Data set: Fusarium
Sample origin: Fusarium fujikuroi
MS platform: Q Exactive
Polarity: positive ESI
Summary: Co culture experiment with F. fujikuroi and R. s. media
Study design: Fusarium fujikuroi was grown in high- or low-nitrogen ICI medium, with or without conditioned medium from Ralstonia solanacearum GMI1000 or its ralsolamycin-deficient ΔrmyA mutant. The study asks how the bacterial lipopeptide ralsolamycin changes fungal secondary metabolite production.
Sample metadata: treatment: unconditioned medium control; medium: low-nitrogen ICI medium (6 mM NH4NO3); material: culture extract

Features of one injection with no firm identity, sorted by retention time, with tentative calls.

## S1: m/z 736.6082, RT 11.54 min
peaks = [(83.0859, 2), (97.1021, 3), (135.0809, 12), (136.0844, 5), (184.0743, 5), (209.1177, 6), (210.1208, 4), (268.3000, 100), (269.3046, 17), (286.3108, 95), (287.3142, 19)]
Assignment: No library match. Tentative formulas, best first: C44H82NO7+, score 0.87. Top candidate: [M+H]+ of C44H81NO7. Under C44H82NO7+: peaks explained: 286.3108 C18H40NO+, 268.3000 C18H38N+, 209.1177 C12H17O3+, 135.0809 C9H11O+.

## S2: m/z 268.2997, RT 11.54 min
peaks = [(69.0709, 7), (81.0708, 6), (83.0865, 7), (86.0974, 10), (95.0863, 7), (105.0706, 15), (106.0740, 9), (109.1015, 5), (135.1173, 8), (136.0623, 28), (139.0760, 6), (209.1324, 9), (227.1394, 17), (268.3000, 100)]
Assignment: C18H38N+; most likely C18H37N as [M+H]+. No structure assigned.

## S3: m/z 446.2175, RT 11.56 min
peaks = [(135.0809, 58, "C9H11O+"), (185.1327, 10, "C14H17+"), (202.0993, 13, "C13H14O2+•"), (209.1170, 56, "C12H17O3+"), (213.1278, 36, "C15H17O+"), (227.1430, 15, "C16H19O+"), (237.1274, 16, "C17H17O+"), (240.1143, 14, "C16H16O2+•"), (241.1220, 28, "C16H17O2+"), (255.1380, 74, "C17H19O2+ loss of C7H13NO5"), (256.1414, 16), (283.1331, 41, "C18H19O3+ loss of C6H13NO4"), (405.0581, 100), (406.0615, 24)]
Assignment: Ion formula probably C24H32NO7+. Confidence 0.59.

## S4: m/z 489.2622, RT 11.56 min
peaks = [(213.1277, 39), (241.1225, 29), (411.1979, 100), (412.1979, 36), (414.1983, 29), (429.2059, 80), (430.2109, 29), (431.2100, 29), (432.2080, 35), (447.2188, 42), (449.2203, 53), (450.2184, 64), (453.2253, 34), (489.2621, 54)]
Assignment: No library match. No confident formula.

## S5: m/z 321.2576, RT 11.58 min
peaks = [(95.0863, 11, "C7H11+"), (101.0606, 11), (105.0706, 49, "C8H9+"), (115.0757, 14), (121.1017, 10, "C9H13+"), (134.0968, 32), (135.0812, 9), (159.1169, 10, "C12H15+ loss of C12H18"), (203.1797, 8, "C15H23+ loss of C9H10"), (208.1334, 12), (211.1484, 9, "C16H19+ loss of C8H14"), (222.1486, 22), (263.0924, 9), (321.2583, 100, "C24H33+ (precursor)")]
Assignment: Ion formula probably C24H33+. The call may need more than this one scan. Confidence 0.69.
Chance of each structure for C24H36O2 [M+H-2H2O]+: 0.23 CC12CCC(O)CC1=CC(O)C1C2CCC2(C)C(C3=CCCC3)CCC12; 0.05 CC#CC(C)(O)C1CCC2C3CC=C4CC(O)CCC4(C)C3CCC21C; 0.05 CC12CCC(C3=CCCC3)CC1=CC(O)C1C2CCC2(C)C(O)CCC12; 0.67 none of these

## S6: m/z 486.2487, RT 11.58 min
peaks = [(73.0658, 75, "C4H9O+"), (161.0962, 34, "C11H13O+"), (173.0965, 66, "C12H13O+"), (185.1329, 58, "C14H17+"), (213.1277, 100, "C15H17O+"), (239.1072, 34, "C16H15O2+"), (240.0869, 38, "C11H14NO5+"), (241.1224, 63, "C16H17O2+"), (268.1340, 26, "C17H18NO2+"), (318.1495, 29), (336.1601, 37, "C21H22NO3+ loss of C6H14O4"), (411.1984, 55), (429.2088, 48), (447.2193, 33)]
Assignment: C27H36NO7+; most likely C27H35NO7 as [M+H]+. No structure assigned. This scan alone may not settle the call. Confidence 0.82.

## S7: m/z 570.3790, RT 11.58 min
peaks = [(105.0706, 100, "C8H9+"), (106.0738, 8), (180.1023, 38, "C10H14NO2+"), (209.1329, 12, "C16H17+"), (213.1639, 11, "C16H21+"), (227.1434, 12, "C16H19O+"), (227.1790, 7, "C17H23+"), (262.1440, 13, "C15H20NO3+"), (319.2423, 28, "C24H31+"), (320.2458, 7), (337.2528, 58, "C24H33O+"), (338.2563, 17), (516.3475, 19, "C34H46NO3+ loss of 3 H2O"), (517.3508, 7)]
Assignment: [M+H]+ of C34H51NO6; a weak lead is COC(=O)C(Cc1ccccc1)NC(=O)CCC(C)C1CCC2C3C(O)CC4CC(O)CCC4(C)C3CC(O)C12C or something close to it. Likely class: Steroids and steroid derivatives. Confidence 0.51.
Chance of each structure for C34H51NO6 [M+H]+: 0.14 COC(=O)C(Cc1ccccc1)NC(=O)CCC(C)C1CCC2C3C(O)CC4CC(O)CCC4(C)C3CC(O)C12C; 0.07 CC(CCC(=O)NCC(=O)OCCc1ccccc1)C1CCC2C3C(O)CC4CC(O)CCC4(C)C3CC(O)C12C (in silico); 0.79 none of these

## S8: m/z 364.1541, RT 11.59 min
peaks = [(100.1129, 67, "C6H14N+"), (101.0604, 32, "C5H9O2+"), (105.0707, 100, "C8H9+"), (115.0758, 33, "C6H11O2+"), (121.0654, 75, "C8H9O+"), (139.0757, 16, "C8H11O2+"), (141.0162, 26), (181.0864, 21, "C10H13O3+ loss of C12H9NO"), (239.1065, 15, "C16H15O2+ loss of C6H7NO2"), (263.1066, 37, "C18H15O2+ loss of C4H7NO2"), (306.1491, 34, "C20H20NO2+ loss of C2H2O2"), (334.1430, 22), (336.1604, 14, "C21H22NO3+ loss of CO"), (364.1534, 15, "C22H22NO4+ (precursor)")]
Assignment: Ion formula probably C22H22NO4+. Confidence 0.90.

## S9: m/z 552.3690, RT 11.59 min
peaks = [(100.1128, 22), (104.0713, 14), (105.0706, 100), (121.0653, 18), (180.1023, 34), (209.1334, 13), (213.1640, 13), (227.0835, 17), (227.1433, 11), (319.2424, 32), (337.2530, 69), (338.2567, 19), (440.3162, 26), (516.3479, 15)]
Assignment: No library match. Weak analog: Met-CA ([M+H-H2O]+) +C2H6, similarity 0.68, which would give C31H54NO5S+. No confident formula. Precursor loses 2 H2O to 516.3479. Low-mass fragments fit 121.0653 C8H9O+, 105.0706 C8H9+, 104.0713 C4H10NO2+, 100.1128 C6H14N+.

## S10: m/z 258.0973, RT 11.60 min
peaks = [(69.0709, 20, "C5H9+ loss of C6H7NO6"), (73.0659, 11, "C4H9O+ loss of C7H7NO5"), (84.9928, 8, "C3HO3+ loss of C8H15NO3"), (85.0293, 10, "C4H5O2+ loss of C7H11NO4"), (100.0404, 9, "C4H6NO2+ loss of C7H10O4"), (101.0605, 13, "C5H9O2+ loss of C6H7NO4"), (102.0558, 16, "C4H8NO2+ loss of C7H8O4"), (112.0399, 8, "C5H6NO2+ loss of C6H10O4"), (144.0448, 95, "C9H6NO+ loss of C2H10O5"), (157.0498, 100, "C7H9O4+ loss of C4H7NO2"), (158.0543, 9), (186.0401, 16, "C7H8NO5+ loss of C4H8O"), (213.1277, 9), (258.0975, 9, "C11H16NO6+ (precursor)")]
Assignment: Ion formula probably C11H16NO6+. The call may need more than this one scan. Confidence 0.57.

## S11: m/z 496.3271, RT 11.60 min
peaks = [(105.0376, 3), (105.0706, 6, "C8H9+"), (213.1638, 4), (227.0835, 9), (245.1543, 6, "C16H21O2+"), (319.2410, 4), (332.1110, 4), (335.1254, 4), (337.2526, 8, "C24H33O+ loss of C3H13NO6"), (355.2634, 100, "C24H35O2+ loss of C3H11NO5"), (356.2668, 30), (357.2722, 5), (443.2783, 5), (451.1398, 6)]
Assignment: Ion formula probably C27H46NO7+. This ion alone may not settle the call. Confidence 0.65.

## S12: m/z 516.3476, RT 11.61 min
peaks = [(105.0706, 100, "C8H9+"), (106.0740, 8), (180.1021, 24, "C10H14NO2+"), (209.1329, 10, "C16H17+"), (213.1638, 9, "C16H21+"), (227.1433, 11, "C16H19O+"), (262.1441, 10, "C15H20NO3+"), (319.2422, 22, "C24H31+ loss of C10H15NO3"), (337.2528, 39, "C24H33O+ loss of C10H13NO2"), (338.2562, 11), (353.0657, 37), (354.0702, 9), (355.2633, 8, "C24H35O2+ loss of C10H11NO"), (449.2577, 8)]
Assignment: Ion formula probably C34H46NO3+. This ion alone may not settle the call. Confidence 0.67.

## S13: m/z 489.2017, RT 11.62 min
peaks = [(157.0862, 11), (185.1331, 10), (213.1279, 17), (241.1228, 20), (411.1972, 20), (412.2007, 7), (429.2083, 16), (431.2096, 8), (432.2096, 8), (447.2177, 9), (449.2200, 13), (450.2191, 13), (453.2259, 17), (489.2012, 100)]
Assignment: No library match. No confident formula. Precursor loses HCl to 453.2259.

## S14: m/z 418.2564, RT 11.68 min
peaks = [(71.0865, 4, "C5H11+"), (101.0604, 4, "C5H9O2+"), (105.0705, 6, "C8H9+"), (154.0837, 3, "C6H13NNaO2+"), (173.1328, 19, "C13H17+"), (211.1484, 4, "C16H19+"), (300.1394, 3), (305.1721, 19, "C16H26NaO4+ loss of C6H11NO"), (306.1770, 4), (328.1325, 4), (346.1992, 8, "C18H29NNaO4+ loss of C4H8O"), (356.2664, 6), (376.2594, 10), (418.2565, 100, "C22H37NNaO5+ (precursor)")]
Assignment: C22H37NNaO5+; most likely C22H37NO5 as [M+Na]+. No structure assigned. Confidence 0.84.

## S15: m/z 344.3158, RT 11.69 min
peaks = [(60.0455, 100, "C2H6NO+"), (81.0708, 12, "C6H9+"), (88.0766, 24, "C4H10NO+"), (89.0606, 14), (95.0864, 16, "C7H11+"), (105.0706, 38, "C8H9+"), (133.0862, 11), (165.0912, 61), (213.1277, 12), (241.1224, 10), (282.2793, 20, "C18H36NO+ loss of C2H6O2"), (284.2950, 74, "C18H38NO+ loss of C2H4O2"), (285.2981, 14), (300.2904, 17, "C18H38NO2+ loss of C2H4O")]
Assignment: C20H42NO3+; most likely C20H41NO3 as [M+H]+. No structure assigned. Confidence 0.78.

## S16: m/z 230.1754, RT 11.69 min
peaks = [(57.0710, 88, "C4H9+ loss of C8H15NO3"), (58.0742, 3), (73.0658, 4, "C4H9O+ loss of C8H15NO2"), (83.0862, 3), (85.0656, 90, "C5H9O+ loss of C7H15NO2"), (86.0693, 4), (95.0864, 6, "C7H11+ loss of C5H13NO3"), (111.0445, 28, "C6H7O2+ loss of C6H17NO"), (135.0807, 11, "C9H11O+ loss of C3H13NO2"), (167.1068, 100, "C10H15O2+ loss of C2H9NO"), (168.1102, 14), (187.1120, 22), (188.1159, 3), (228.1423, 3)]
Assignment: C12H24NO3+; most likely C12H20O3 as [M+NH4]+. No structure assigned. Confidence 0.89.

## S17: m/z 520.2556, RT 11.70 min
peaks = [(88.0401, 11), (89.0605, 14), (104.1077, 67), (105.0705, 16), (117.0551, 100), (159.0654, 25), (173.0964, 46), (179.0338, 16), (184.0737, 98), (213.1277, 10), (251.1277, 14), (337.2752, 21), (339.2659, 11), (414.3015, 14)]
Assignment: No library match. Tentative formulas, best first: C27H38NO9+, score 0.26. Low-mass fragments fit 117.0551 C5H9O3+, 105.0705 C8H9+, 104.1077 C5H14NO+, 89.0605 C4H9O2+, 88.0401 C3H6NO2+. Often a marker: 104.1077 (choline); isomers are possible.

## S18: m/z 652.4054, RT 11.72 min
peaks = [(76.0403, 33, "C2H6NO2+"), (146.1179, 51, "C7H16NO2+"), (209.1330, 27, "C16H17+"), (213.1643, 13, "C16H21+"), (227.1433, 32, "C16H19O+"), (228.1621, 13), (319.2424, 48, "C24H31+"), (337.2527, 100, "C24H33O+"), (338.2557, 28), (412.2832, 20, "C23H40O6+•"), (482.3633, 38, "C31H48NO3+ loss of C4H10O7"), (483.3651, 12), (486.2533, 13), (524.1882, 17)]
Assignment: Ion formula probably C35H58NO10+. This scan alone may not settle the call. Confidence 0.82.

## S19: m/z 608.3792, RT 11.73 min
peaks = [(76.0401, 12, "C2H6NO2+"), (89.0606, 15), (101.0605, 16, "C5H9O2+"), (105.0704, 19, "C8H9+"), (135.0811, 10, "C9H11O+"), (158.0811, 10, "C7H12NO3+"), (173.0959, 10, "C12H13O+"), (227.1426, 12), (319.2433, 30, "C24H31+"), (337.2527, 73, "C24H33O+"), (338.2568, 21), (355.2635, 17, "C24H35O2+"), (412.2846, 100, "C26H38NO3+ loss of C7H16O6"), (413.2881, 29)]
Assignment: C33H54NO9+; most likely C33H53NO9 as [M+H]+. No structure assigned. Confidence 0.81.
Chance of each structure for C33H53NO9 [M+H]+: 0.12 CC(CCC(=O)NCC(=O)O)C1CCC2C3C(O)CC4CC(OC(=O)CCCCCC(=O)O)CCC4(C)C3CC(O)C12C (in silico); 0.03 CC(CCC(=O)NCC(=O)O)C1CCC2C3C(O)CC4CC(O)CCC4(C)C3CC(OC(=O)CCCCCC(=O)O)C12C (in silico); 0.85 none of these

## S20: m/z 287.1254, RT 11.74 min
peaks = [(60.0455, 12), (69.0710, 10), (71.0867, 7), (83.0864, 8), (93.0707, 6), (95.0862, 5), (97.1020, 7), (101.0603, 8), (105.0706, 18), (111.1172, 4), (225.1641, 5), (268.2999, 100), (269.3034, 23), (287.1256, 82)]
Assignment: Ion formula probably C15H20NaO4+. Much of the strong signal is not assigned to this ion.

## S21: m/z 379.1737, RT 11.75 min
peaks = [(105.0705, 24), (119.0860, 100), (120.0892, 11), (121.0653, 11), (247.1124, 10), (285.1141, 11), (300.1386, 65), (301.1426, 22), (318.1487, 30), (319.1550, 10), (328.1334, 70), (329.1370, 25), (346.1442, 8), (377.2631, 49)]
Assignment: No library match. No confident formula. Low-mass fragments fit 121.0653 C8H9O+, 119.0860 C9H11+, 105.0705 C8H9+.

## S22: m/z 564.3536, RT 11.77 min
peaks = [(76.0403, 37, "C2H6NO2+"), (90.0921, 33, "C4H12NO+"), (135.0810, 20, "C9H11O+"), (158.0814, 26, "C7H12NO3+"), (209.1329, 36, "C16H17+"), (227.1432, 40, "C16H19O+"), (319.2421, 64), (320.2455, 21), (337.2525, 100, "C24H33O+"), (338.2562, 31), (402.1887, 23), (412.2844, 92, "C26H38NO3+ loss of C5H12O5"), (413.2872, 26), (436.1738, 21)]
Assignment: C31H50NO8+; most likely C31H49NO8 as [M+H]+. No structure assigned. Confidence 0.82.
Chance of each structure for C31H49NO8 [M+H]+: 0.12 CC(=O)CCC(=O)OC1CCC2(C)C(C1)CC(O)C1C2CC(O)C2(C)C(C(C)CCC(=O)NCC(=O)O)CCC12 (in silico); 0.03 CC(=O)CCC(=O)OC1CC2C(C(O)CC3CC(O)CCC32C)C2CCC(C(C)CCC(=O)NCC(=O)O)C12C (in silico); 0.85 none of these

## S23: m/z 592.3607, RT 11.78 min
peaks = [(73.0294, 10, "C3H5O2+"), (73.0658, 10, "C4H9O+"), (89.0607, 10), (90.0922, 18, "C4H12NO+"), (101.0605, 12, "C5H9O2+"), (105.0707, 12, "C8H9+"), (115.0757, 13, "C6H11O2+"), (135.0812, 9, "C9H11O+"), (201.0763, 35, "C9H13O5+"), (213.1278, 10, "C15H17O+"), (227.0838, 10), (241.1229, 7, "C16H17O2+"), (355.2624, 13, "C22H36NaO2+"), (592.3616, 100, "C34H51NNaO6+ (precursor)")]
Assignment: [M+Na]+ of C34H51NO6; a weak lead is COC(=O)C(Cc1ccccc1)NC(=O)CCC(C)C1CCC2C3C(O)CC4CC(O)CCC4(C)C3CC(O)C12C or something close to it. Likely class: Steroids and steroid derivatives. This ion alone may not settle the call. Confidence 0.51.

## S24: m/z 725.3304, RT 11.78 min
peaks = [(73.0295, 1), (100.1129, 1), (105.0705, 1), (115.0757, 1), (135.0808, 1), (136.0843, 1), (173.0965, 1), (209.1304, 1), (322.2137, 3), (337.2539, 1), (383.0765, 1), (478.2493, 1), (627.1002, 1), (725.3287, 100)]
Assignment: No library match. No confident formula. Low-mass fragments fit 135.0808 C9H11O+, 115.0757 C6H11O2+, 105.0705 C8H9+, 100.1129 C6H14N+.

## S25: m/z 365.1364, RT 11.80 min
peaks = [(73.0657, 5, "C4H9O+"), (81.0706, 5, "C6H9+"), (83.0862, 5, "C6H11+"), (100.1128, 46), (101.0603, 7, "C5H9O2+"), (105.0705, 23, "C8H9+"), (115.0759, 8, "C6H11O2+"), (121.0651, 6, "C8H9O+"), (139.0757, 12, "C8H11O2+"), (155.1067, 12, "C9H15O2+"), (181.0863, 30, "C10H13O3+ loss of C10H9NaO2"), (263.1064, 7), (306.1485, 10), (365.1360, 100, "C20H22NaO5+ (precursor)")]
Assignment: Ion formula probably C20H22NaO5+. This ion alone may not settle the call. Confidence 0.80.

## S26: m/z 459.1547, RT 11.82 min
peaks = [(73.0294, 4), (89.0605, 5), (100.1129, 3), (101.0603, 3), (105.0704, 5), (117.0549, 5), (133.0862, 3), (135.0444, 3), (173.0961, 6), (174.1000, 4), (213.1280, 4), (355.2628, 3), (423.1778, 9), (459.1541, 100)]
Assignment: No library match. No confident formula. Low-mass fragments fit 133.0862 C6H13O3+, 117.0549 C5H9O3+, 105.0704 C8H9+, 101.0603 C5H9O2+, 100.1129 C6H14N+, 89.0605 C4H9O2+, 73.0294 C3H5O2+. Often a marker: 133.0862 (polyethylene glycol unit), 89.0605 (polyethylene glycol unit); isomers are possible.

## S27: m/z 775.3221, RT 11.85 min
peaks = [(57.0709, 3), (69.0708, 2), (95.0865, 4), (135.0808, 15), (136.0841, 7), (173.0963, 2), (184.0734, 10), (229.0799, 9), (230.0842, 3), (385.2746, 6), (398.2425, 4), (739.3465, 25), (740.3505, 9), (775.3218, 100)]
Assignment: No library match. No confident formula. Precursor loses HCl to 739.3465. Low-mass fragments fit 135.0808 C9H11O+, 95.0865 C7H11+, 69.0708 C5H9+.

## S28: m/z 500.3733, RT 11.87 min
peaks = [(76.0403, 35, "C2H6NO2+"), (87.0449, 34, "C4H7O2+"), (146.1178, 86, "C7H16NO2+"), (185.1327, 15, "C14H17+"), (209.1329, 22, "C16H17+"), (213.1640, 20, "C16H21+"), (227.1432, 24, "C16H19O+"), (228.1609, 22, "C12H22NO3+"), (319.2422, 52), (337.2528, 100, "C24H33O+ loss of C7H17NO3"), (338.2560, 32), (413.2662, 89), (414.2668, 20), (482.3633, 27, "C31H48NO3+ loss of H2O")]
Assignment: Ion formula probably C31H50NO4+. Likely class: Steroids and steroid derivatives. Confidence 0.77.

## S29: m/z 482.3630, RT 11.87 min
peaks = [(76.0402, 38, "C2H6NO2+"), (121.0652, 58, "C8H9O+"), (146.1178, 73, "C7H16NO2+"), (165.0911, 48, "C10H13O2+"), (173.0964, 19, "C12H13O+"), (209.1333, 20, "C16H17+"), (227.0835, 53), (227.1435, 25, "C16H19O+"), (319.2423, 46, "C24H31+ loss of C7H17NO3"), (337.2525, 91, "C24H33O+ loss of C7H15NO2"), (338.2560, 26), (357.2787, 100, "C24H37O2+ loss of C7H11NO"), (358.2820, 28), (482.3638, 20, "C31H48NO3+ (precursor)")]
Assignment: Ion formula probably C31H48NO3+. This ion alone may not settle the call. Confidence 0.75.
